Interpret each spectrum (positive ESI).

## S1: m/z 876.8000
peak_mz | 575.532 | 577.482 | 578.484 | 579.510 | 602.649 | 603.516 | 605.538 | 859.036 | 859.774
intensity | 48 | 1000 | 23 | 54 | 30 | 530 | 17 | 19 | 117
assignment | - | C36H65O5+ | - | - | - | - | - | - | C55H103O6+ (loss of NH3)
Assignment: C55H106NO6+; most likely C55H102O6 as [M+NH4]+. No structure assigned. Class: Glycerolipids. This scan alone may not settle the call. (p = 0.78). RT 29.1 min.

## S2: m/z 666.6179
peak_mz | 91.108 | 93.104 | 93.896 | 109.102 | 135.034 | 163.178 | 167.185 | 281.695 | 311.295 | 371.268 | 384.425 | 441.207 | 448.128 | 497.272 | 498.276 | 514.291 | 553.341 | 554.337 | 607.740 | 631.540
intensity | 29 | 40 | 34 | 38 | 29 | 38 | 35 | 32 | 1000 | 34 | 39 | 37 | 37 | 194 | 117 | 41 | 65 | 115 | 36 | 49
assignment | - | - | - | - | - | - | - | - | C20H39O2+ | - | - | - | - | - | - | - | - | - | - | -
Assignment: Likely the lipid CE 18:2 (C45H76O2, [M+NH4]+). This scan alone may not settle the call. (p = 0.83). RT 29.0 min.

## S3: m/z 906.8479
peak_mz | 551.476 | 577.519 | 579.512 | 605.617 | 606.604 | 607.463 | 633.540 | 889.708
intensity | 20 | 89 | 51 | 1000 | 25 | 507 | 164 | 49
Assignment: Ion formula probably C57H112NO6+. Some main peaks are unassigned, so the spectrum may be mixed. RT 28.8 min.

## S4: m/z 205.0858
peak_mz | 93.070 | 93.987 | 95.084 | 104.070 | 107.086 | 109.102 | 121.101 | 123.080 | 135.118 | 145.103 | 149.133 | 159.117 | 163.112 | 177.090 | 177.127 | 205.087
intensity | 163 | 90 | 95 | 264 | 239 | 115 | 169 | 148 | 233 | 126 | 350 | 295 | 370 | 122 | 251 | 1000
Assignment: The ion is C12H13O3+. This scan alone may not settle the call. RT 29.1 min.

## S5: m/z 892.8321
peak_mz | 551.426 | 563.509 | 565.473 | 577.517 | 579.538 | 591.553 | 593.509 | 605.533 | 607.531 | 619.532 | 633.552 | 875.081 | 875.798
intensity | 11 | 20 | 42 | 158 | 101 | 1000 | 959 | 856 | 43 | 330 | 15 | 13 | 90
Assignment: Ion formula probably C56H110NO6+. This scan alone may not settle the call. RT 28.6 min.

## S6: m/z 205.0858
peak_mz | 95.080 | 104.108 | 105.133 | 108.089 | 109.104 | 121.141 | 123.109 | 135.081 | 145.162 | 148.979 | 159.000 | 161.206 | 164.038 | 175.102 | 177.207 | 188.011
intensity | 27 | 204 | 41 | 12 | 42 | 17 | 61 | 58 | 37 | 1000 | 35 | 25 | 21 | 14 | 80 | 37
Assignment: Ion formula probably C12H13O3+. This scan alone may not settle the call. Some main peaks are unassigned, so the spectrum may be mixed. RT 29.1 min.

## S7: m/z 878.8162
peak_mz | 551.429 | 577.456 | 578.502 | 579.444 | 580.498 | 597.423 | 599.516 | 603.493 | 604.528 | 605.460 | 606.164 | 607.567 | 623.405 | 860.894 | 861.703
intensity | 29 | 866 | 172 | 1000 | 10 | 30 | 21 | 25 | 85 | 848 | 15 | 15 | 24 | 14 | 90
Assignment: Ion formula probably C55H108NO6+. Some main peaks are unassigned, so the spectrum may be mixed. RT 28.7 min.

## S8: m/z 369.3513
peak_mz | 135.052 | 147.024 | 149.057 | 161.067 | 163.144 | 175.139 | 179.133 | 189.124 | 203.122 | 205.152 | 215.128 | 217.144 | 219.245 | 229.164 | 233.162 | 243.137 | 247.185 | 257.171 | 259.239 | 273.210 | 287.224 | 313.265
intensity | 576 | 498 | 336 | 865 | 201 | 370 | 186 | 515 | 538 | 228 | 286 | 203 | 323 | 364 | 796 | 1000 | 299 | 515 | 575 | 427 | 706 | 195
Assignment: The ion is C27H45+. This scan alone may not settle the call. Some main peaks are unassigned, so the spectrum may be mixed. RT 28.9 min.

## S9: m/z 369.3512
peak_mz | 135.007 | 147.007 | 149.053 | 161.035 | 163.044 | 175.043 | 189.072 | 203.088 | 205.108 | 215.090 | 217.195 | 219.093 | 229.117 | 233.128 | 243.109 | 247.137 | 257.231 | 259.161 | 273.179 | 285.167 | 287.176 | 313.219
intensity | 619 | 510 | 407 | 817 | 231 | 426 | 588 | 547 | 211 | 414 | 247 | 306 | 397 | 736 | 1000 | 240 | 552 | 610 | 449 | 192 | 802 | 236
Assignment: The ion is C27H45+. This scan alone may not settle the call. Some main peaks are unassigned, so the spectrum may be mixed. RT 28.6 min.

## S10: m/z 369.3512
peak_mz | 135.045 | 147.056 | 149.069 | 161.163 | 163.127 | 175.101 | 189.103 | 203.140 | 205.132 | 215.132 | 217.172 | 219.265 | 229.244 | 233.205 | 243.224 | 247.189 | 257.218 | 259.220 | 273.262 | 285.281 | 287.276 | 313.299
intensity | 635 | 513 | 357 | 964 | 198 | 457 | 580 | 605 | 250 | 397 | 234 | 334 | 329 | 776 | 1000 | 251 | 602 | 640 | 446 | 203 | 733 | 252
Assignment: The ion is C27H45+. This scan alone may not settle the call. Some main peaks are unassigned, so the spectrum may be mixed. RT 29.1 min.

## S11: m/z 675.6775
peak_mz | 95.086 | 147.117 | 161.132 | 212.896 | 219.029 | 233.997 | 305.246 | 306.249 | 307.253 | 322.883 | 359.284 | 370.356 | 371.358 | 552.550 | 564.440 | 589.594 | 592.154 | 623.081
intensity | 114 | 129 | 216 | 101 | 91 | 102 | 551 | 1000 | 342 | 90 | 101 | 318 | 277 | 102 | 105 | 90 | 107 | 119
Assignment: By mass alone: 161.132 C12H17+, 147.117 C11H15+, 95.086 C7H11+. RT 28.7 min.

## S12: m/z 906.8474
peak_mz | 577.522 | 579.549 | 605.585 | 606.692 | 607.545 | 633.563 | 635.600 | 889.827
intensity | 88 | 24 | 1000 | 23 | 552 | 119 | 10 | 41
assignment | - | - | C40H77O3+ | - | - | - | - | -
Assignment: Ion formula probably C57H112NO6+. RT 29.0 min.

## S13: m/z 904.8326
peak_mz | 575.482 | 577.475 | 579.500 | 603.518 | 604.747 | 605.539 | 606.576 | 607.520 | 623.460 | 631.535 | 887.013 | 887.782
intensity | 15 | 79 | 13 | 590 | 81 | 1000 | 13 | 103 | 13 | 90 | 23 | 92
assignment | - | - | - | - | - | C38H71NO4+• | - | - | - | - | - | -
Assignment: Ion formula probably C57H110NO6+. (p = 0.73). RT 28.7 min.

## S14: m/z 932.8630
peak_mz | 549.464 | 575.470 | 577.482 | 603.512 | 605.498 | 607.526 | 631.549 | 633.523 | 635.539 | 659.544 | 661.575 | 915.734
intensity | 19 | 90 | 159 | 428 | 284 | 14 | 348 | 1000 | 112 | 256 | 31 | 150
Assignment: The ion is C59H114NO6+. This scan alone may not settle the call. Some main peaks are unassigned, so the spectrum may be mixed. RT 28.8 min.

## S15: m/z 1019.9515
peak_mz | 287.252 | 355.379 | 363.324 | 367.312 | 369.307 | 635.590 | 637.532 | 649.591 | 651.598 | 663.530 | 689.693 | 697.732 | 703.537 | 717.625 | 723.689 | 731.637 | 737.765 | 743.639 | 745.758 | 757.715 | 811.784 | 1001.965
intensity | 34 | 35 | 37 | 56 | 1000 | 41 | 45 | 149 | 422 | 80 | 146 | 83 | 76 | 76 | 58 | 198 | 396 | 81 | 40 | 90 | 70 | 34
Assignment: Ion formula probably C72H123O2+. This scan alone may not settle the call. Some main peaks are unassigned, so the spectrum may be mixed. RT 28.7 min.

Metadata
Instrument: LTQ Velos ETD
Study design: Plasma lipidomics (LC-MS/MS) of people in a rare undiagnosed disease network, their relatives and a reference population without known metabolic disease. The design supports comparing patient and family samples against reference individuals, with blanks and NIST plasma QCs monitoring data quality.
Run type: pooled QC
Method: LC-MS/MS lipidomics positive mode
Study: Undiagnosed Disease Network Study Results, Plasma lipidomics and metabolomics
